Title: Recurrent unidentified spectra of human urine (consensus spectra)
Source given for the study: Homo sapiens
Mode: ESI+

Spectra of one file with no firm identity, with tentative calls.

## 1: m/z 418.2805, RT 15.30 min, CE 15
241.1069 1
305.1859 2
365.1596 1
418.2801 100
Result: The ion is C21H40NO7+. A better scan would help confirm this.

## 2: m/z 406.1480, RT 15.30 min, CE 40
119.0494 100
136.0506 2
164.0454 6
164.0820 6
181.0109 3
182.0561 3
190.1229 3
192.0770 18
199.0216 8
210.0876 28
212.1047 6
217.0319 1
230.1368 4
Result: By mass alone: 164.0454 C7H6N3O2+. Formula candidates: C16H20N7O6+ (score 0.17, explains 100%).

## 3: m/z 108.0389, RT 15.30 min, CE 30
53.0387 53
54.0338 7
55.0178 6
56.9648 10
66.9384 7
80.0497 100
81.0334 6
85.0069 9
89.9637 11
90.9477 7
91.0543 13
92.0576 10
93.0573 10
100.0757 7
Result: No confident match or formula.

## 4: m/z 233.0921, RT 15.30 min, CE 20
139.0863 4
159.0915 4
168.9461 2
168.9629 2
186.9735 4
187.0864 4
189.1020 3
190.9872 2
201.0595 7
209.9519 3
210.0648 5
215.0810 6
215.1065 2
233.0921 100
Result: Tentative composition C12H13N2O3+. A better scan would help confirm this.

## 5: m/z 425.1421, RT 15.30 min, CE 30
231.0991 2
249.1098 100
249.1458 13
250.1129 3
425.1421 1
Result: Tentative composition C18H26NaO10+.
Annotated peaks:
  425.1421 precursor
  249.1458 C13H22NaO3+ (loss of C5H4O7)
  249.1098 C12H18NaO4+ (loss of C6H8O6)

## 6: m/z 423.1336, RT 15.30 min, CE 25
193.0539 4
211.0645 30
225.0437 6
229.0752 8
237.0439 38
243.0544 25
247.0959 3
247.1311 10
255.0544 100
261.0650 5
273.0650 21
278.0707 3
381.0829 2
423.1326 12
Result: Formula candidates: C22H25NaO5P+ (score 0.23, explains 88%).

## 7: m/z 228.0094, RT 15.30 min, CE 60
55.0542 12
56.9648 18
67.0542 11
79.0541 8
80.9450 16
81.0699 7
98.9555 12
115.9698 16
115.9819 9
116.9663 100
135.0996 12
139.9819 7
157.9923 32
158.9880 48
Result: Not annotated.

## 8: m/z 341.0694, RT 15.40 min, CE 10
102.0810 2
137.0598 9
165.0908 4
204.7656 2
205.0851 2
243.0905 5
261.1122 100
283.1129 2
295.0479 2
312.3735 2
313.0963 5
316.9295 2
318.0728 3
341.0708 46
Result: Precursor loses SO3 to 261.1122. Formula candidates: C15H17O7S+ (score 0.37, explains 48%).

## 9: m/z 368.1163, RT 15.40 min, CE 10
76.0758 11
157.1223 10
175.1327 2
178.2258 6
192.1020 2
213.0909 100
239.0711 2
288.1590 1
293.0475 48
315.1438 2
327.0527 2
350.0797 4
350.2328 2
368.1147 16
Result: Tentative composition C17H20NO8+. What was isolated is the M+2 isotope of that ion.

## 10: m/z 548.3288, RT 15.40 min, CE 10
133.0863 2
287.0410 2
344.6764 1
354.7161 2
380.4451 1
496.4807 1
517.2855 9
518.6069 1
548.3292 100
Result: By mass alone: 133.0863 C6H13O3+. Often a marker: 133.0863 (polyethylene glycol unit); isomers are possible. Formula candidates: C23H50NO13+ (score 0.21, explains 49%).

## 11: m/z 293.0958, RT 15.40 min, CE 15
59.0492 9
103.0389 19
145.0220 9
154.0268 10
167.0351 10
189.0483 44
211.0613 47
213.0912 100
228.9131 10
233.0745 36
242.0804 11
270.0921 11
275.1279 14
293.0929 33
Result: Precursor loses C2H4O2 to 233.0745. By mass alone: 103.0389 C4H7O3+, 59.0492 C3H7O+.

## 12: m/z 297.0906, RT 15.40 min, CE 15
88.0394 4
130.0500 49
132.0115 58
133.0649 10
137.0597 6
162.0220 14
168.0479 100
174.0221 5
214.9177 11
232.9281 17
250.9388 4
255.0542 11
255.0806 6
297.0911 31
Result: Tentative composition C13H17N2O4S+. Likely class: Carboxylic acids and derivatives.
Annotated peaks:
  297.0911 precursor
  255.0806 C11H15N2O3S+ (loss of C2H2O)
  174.0221 C6H8NO3S+ (loss of C7H9NO)
  168.0479 C8H10NOS+ (loss of C5H7NO3)
  162.0220 C5H8NO3S+ (loss of C8H9NO)
  137.0597 C8H9O2+ (loss of C5H8N2O2S)
  133.0649 C9H9O+ (loss of C4H8N2O3S)
  132.0115 C4H6NO2S+ (loss of C9H11NO2)
  130.0500 C5H8NO3+ (loss of C8H9NOS)
  88.0394 C3H6NO2+

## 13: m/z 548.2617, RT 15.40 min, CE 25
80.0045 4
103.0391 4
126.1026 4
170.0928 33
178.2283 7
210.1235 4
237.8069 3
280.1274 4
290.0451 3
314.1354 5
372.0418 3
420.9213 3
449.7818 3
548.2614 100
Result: By mass alone: 170.0928 C7H12N3O2+, 126.1026 C6H12N3+, 103.0391 C4H7O3+.

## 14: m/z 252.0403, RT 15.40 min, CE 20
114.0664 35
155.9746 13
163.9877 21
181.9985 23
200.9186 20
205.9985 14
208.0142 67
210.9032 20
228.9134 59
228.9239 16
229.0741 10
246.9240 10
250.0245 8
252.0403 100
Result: Precursor loses C2H6O to 205.9985. By mass alone: 114.0664 C4H8N3O+.

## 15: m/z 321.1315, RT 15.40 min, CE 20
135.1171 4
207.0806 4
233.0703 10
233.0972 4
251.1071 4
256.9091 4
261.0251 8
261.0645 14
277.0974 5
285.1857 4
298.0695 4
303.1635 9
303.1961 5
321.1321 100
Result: Tentative composition C12H26KO7+. Another ion of the same compound would help confirm this.

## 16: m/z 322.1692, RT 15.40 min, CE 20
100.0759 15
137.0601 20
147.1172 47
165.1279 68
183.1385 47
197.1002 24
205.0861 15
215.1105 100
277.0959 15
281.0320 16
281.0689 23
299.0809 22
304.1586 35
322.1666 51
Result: Precursor loses H2O to 304.1586. Formula candidates: C14H28NO5S+ (score 0.63, explains 75%). If right, neutral C14H27NO5S, [M+H]+. If C14H28NO5S+: assigned ions: 304.1586 C14H26NO4S+, 215.1105 C11H19O2S+, 197.1002 C11H17OS+, 183.1385 C11H19O2+, 165.1279 C11H17O+, 147.1172 C11H15+, 137.0601 C8H9O2+, 100.0759 C5H10NO+.

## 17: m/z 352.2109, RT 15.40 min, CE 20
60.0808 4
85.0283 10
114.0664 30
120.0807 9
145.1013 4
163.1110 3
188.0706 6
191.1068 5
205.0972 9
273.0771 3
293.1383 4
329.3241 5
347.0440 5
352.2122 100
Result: Tentative composition C19H30NO5+. A better scan would help confirm this.

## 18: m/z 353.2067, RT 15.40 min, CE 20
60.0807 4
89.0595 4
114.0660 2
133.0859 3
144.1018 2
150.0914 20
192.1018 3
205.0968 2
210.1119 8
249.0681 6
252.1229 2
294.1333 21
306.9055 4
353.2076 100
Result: Precursor loses C3H9N to 294.1333. By mass alone: 150.0914 C9H12NO+, 144.1018 C7H14NO2+, 133.0859 C6H13O3+, 114.0660 C4H8N3O+, 89.0595 C4H9O2+, 60.0807 C3H10N+. Often a marker: 89.0595 (polyethylene glycol unit); isomers are possible.

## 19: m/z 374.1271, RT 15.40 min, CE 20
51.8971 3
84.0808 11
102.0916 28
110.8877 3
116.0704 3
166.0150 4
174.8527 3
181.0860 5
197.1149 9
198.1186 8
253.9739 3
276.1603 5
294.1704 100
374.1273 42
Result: Precursor loses SO3 to 294.1704. By mass alone: 102.0916 C5H12NO+, 84.0808 C5H10N+. Formula candidates: C16H24NO7S+ (score 0.42, explains 59%).

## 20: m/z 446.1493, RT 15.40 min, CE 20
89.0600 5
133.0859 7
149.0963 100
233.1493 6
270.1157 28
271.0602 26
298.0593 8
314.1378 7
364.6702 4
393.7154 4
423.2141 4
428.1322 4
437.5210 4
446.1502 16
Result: By mass alone: 149.0963 C10H13O+, 133.0859 C6H13O3+.

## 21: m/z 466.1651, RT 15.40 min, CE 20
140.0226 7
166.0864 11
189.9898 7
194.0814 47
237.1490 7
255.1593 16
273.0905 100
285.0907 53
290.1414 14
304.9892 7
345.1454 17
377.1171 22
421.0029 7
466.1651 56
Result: Formula candidates: C21H28N3O7S+ (score 0.34, explains 72%).

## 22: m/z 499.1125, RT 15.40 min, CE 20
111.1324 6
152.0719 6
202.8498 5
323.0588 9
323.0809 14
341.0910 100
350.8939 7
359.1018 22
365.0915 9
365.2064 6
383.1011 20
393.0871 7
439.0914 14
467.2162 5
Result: Precursor loses C2H4O2 to 439.0914, C6H8O6 to 323.0809. Formula candidates: C18H27O14S+ (score 0.25, explains 52%).

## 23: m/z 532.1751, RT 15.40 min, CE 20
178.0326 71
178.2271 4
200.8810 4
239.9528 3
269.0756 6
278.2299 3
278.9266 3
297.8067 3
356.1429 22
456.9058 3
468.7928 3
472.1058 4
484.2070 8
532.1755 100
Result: C25H30N3O8S+; most likely C25H29N3O8S as [M+H]+. No structure assigned. A better scan would help confirm this.
Candidates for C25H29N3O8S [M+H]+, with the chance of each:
  O=C(O)C1OC(OCCN2CCN(C3=Nc4ccccc4[S+]([O-])c4ccccc43)CC2)C(O)C(O)C1O (in silico) 0.10
  not listed 0.90
Annotated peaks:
  532.1755 precursor
  472.1058 C23H22NO8S+ (loss of C2H8N2)
  356.1429 C19H22N3O2S+ (loss of C6H8O6)
  269.0756 C15H13N2OS+
  178.0326 C9H8NOS+

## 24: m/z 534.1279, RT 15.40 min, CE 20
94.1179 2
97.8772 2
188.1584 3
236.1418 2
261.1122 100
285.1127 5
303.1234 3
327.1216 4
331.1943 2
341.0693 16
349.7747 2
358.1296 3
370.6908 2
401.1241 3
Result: Formula candidates: C28H21N3NaO7+ (score 0.14, explains 62%); C24H25ClN3O9+ (score 0.09, explains 66%).

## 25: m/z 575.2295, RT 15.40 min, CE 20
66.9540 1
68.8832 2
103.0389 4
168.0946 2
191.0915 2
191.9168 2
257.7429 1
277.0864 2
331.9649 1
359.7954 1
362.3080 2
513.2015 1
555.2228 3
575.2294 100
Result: Precursor loses HF to 555.2228. By mass alone: 103.0389 C4H7O3+.

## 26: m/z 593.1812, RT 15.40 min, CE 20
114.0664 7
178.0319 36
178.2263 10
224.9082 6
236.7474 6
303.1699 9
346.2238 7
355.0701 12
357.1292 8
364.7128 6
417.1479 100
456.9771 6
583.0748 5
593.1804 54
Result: Precursor loses C6H8O6 to 417.1479. By mass alone: 114.0664 C4H8N3O+.

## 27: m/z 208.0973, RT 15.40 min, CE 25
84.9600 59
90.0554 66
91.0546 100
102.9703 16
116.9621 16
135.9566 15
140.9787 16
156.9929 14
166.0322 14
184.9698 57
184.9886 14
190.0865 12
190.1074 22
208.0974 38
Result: C11H14NO3+; most likely C11H13NO3 as [M+H]+. No structure assigned.

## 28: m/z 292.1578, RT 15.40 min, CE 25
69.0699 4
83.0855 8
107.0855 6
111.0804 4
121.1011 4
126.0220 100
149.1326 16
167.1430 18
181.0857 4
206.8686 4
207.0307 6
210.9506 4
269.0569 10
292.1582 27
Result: A weak lead: FA 11:1 amide of taurine, C13H25NO4S, [M+H]+.
Annotated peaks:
  292.1582 precursor
  167.1430 C11H19O+ (loss of C2H7NO3S)
  149.1326 C11H17+ (loss of C2H9NO4S)
  126.0220 C2H8NO3S+ (loss of C11H18O)
  121.1011 C9H13+ (loss of C4H13NO4S)
  111.0804 C7H11O+ (loss of C6H15NO3S)
  107.0855 C8H11+ (loss of C5H15NO4S)
  83.0855 C6H11+

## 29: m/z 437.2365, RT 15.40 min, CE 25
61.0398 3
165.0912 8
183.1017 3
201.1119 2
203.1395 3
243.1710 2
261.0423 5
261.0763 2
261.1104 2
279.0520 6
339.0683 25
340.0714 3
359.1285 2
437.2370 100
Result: Tentative composition C18H38NaO10+. Another ion of the same compound would help confirm this.
